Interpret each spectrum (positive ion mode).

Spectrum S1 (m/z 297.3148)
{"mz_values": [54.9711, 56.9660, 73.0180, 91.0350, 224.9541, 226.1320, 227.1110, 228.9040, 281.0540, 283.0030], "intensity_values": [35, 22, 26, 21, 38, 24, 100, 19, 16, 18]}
Unknown. Observed at 3563 s.

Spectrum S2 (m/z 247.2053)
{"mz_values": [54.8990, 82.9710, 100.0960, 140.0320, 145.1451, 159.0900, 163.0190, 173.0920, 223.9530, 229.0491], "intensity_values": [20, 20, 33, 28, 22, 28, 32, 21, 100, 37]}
Unknown. Observed at 3563 s.

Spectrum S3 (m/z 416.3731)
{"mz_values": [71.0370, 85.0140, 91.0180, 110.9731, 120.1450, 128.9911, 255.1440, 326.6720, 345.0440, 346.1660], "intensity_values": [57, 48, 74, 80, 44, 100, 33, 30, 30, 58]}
Tentative composition C24H50NO4+. Some main peaks are unassigned, so the spectrum may be mixed. Observed at 3564 s.

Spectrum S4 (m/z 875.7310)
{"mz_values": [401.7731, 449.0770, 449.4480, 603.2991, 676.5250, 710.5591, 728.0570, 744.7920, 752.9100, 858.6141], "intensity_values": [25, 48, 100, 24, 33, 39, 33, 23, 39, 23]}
Tentative composition C52H100NaO8+. This ion alone may not settle the call. Some main peaks are unassigned, so the spectrum may be mixed. Observed at 3564 s.

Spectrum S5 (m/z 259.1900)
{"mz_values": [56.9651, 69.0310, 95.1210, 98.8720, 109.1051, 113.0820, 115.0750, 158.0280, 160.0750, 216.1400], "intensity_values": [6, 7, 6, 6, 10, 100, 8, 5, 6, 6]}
No annotation. Observed at 3564 s.

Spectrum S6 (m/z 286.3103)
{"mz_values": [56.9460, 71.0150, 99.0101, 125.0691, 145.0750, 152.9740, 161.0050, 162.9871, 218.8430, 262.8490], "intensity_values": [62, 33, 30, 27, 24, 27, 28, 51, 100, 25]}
Tentative composition C18H40NO+. Some main peaks are unassigned, so the spectrum may be mixed. Observed at 3565 s.

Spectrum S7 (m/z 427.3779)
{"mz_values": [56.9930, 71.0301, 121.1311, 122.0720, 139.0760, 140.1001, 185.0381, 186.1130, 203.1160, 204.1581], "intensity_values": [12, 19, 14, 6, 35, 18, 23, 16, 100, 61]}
Composition C26H51O4+; not identified further. A better scan would help confirm this. Some main peaks are unassigned, so the spectrum may be mixed. Observed at 3566 s.

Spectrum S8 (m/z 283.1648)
{"mz_values": [54.9320, 88.1230, 142.0860], "intensity_values": [11, 40, 100], "assignment": ["", "", "C7H12NO2+"]}
Tentative composition C14H23N2O4+. Estimated probability 0.52. Observed at 3566 s.

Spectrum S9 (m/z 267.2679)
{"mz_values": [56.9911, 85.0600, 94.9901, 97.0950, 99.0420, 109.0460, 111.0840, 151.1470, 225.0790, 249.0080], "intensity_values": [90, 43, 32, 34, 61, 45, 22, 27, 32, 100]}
Unknown. Observed at 3566 s.

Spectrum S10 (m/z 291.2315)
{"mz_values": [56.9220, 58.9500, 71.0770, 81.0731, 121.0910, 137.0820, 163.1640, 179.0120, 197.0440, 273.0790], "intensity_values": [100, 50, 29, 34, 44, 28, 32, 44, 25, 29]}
Not annotated. Observed at 3566 s.

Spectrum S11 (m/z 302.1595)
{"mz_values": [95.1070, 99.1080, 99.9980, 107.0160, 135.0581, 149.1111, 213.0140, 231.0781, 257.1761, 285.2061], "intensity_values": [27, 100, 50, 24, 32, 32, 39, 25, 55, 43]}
Composition C14H24NO6+; not identified further. A better scan would help confirm this. Some main peaks are unassigned, so the spectrum may be mixed. Observed at 3566 s.

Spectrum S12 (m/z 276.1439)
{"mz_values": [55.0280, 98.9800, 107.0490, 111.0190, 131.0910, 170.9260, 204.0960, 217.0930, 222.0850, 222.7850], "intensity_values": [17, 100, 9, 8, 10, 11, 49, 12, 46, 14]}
Unassigned. Observed at 3567 s.

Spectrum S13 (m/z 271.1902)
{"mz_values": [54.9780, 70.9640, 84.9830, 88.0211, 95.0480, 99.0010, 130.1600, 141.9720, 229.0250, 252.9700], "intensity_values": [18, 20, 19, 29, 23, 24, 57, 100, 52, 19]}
Not annotated. Observed at 3567 s.

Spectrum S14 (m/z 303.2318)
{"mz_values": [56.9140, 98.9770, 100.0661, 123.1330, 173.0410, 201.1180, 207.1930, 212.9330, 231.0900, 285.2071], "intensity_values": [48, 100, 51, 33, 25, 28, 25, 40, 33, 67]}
Tentative composition C20H31O2+. Some main peaks are unassigned, so the spectrum may be mixed. Observed at 3568 s.

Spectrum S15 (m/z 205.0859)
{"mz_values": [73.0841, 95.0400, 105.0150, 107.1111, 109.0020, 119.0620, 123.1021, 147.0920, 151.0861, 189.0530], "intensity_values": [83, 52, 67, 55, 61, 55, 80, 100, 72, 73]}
Tentative composition C12H13O3+. A better scan would help confirm this. Some main peaks are unassigned, so the spectrum may be mixed. Observed at 3569 s.

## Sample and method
Species: Homo sapiens
Mass spectrometer: Orbitrap Eclipse
Preparation in this study: NIST SRM 1950 plasma lipid extract, capillary nanoLC, nanoelectrospray, Orbitrap Eclipse; data-dependent MS/MS acquired in Orbitrap or linear ion trap.
Method: MS/MS in quadrupole linear ion trap
Material: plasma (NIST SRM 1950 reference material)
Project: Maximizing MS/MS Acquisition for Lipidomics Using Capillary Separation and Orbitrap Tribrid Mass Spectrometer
